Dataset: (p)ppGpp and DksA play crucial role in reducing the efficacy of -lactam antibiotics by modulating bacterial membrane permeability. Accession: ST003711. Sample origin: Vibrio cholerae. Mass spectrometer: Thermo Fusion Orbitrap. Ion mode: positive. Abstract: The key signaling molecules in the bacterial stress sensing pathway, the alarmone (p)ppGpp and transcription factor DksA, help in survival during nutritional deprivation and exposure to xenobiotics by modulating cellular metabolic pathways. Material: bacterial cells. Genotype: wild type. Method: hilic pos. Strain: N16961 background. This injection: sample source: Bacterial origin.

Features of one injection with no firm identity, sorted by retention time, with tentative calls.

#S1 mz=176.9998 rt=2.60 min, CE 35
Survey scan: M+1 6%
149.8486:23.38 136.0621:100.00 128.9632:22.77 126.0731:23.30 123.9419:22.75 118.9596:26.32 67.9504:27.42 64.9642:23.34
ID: Likely inorganic or metal-containing ion. Estimated probability 0.65.

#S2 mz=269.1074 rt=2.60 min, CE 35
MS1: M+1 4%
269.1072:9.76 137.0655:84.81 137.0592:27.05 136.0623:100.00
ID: Likely Adenosine, Nc1ncnc2c1ncn2C1OC(CO)C(O)C1O (C10H13N5O4, [M+H]+). What was isolated is the M+1 isotope of that ion. Estimated probability 0.73.

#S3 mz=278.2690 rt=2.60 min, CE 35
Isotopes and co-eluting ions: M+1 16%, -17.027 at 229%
244.2072:3.57 219.0577:6.05 201.0474:3.56 168.7903:3.04 149.0238:3.98 132.8404:2.94 121.0865:14.73[C5H13O3+] 103.0759:59.38[C5H11O2+] 85.1016:22.69[C6H13+] 84.0252:2.61 71.0859:21.25[C5H11+] 59.0495:100.00[C3H7O+] 57.0702:29.49[C4H9+]
ID: Tentatively 1-[2-(2-methoxyethoxy)ethoxy]decane, CCCCCCCCCCOCCOCCOC or a related isomer (C15H32O3, [M+NH4]+). Class: Organooxygen compounds. Estimated probability 0.52.
Structure candidates for C15H32O3 [M+NH4]+, most likely first: 52% 1-[2-(2-methoxyethoxy)ethoxy]decane, CCCCCCCCCCOCCOCCOC | 4% 2-(1-decoxypropan-2-yloxy)ethanol, CCCCCCCCCCOCC(C)OCCO | 44% other

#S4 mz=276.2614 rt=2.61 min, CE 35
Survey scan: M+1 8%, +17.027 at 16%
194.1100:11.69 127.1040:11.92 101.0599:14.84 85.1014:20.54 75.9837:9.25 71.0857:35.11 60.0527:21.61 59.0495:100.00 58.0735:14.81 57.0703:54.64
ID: Likely formula C16H34O3 ([M+H]+, ion C16H35O3+). What was isolated is the M+1 isotope of that ion. Estimated probability 0.91.

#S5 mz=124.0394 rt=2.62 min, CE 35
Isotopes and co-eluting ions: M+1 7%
124.0398:100.00[C6H6NO2+ precursor] 113.0451:4.82 96.0449:27.86[C5H6NO+ loss of CO] 80.0499:53.91[C5H6N+ loss of CO2] 78.0340:7.84[C5H4N+ loss of CH2O2] 76.9272:4.86
ID: [M+H]+ of C6H5NO2; best candidate, uncertain: nicotinic acid, O=C(O)c1cccnc1. Estimated probability 0.53.
Structure candidates for C6H5NO2 [M+H]+, most likely first: 53% nicotinic acid, O=C(O)c1cccnc1 | 11% Isonicotinic acid, O=C(O)c1ccncc1 | 36% other

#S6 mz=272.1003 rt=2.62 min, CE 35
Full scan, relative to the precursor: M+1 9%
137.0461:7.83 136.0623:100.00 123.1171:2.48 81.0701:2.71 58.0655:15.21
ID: Candidate ion formulas, none certain: C10H18N5S2+ 0.63. The first would be C10H17N5S2 as [M+H]+. Under C10H18N5S2+: fragment formulas: 137.0461 C5H13S2+, 136.0623 C5H6N5+, 58.0655 C3H8N+. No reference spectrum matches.

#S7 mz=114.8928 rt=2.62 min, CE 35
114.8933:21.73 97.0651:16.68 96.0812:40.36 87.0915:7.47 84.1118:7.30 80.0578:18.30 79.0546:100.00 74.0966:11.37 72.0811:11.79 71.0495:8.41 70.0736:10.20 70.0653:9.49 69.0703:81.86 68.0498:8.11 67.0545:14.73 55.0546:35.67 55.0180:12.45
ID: Formula: undetermined. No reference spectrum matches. The spectrum may be mixed.

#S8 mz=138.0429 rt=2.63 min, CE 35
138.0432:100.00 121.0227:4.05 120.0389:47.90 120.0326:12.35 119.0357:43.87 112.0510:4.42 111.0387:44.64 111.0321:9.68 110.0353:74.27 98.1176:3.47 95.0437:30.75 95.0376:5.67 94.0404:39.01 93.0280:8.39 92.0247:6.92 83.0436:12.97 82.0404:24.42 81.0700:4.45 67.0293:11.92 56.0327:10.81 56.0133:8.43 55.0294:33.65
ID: Low-mass fragments fit 110.0353 C4H4N3O+, 94.0404 C4H4N3+, 92.0247 C4H2N3+, 82.0404 C3H4N3+, 67.0293 C3H3N2+, 55.0294 C2H3N2+. Formula: undetermined. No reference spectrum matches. The spectrum may be mixed.
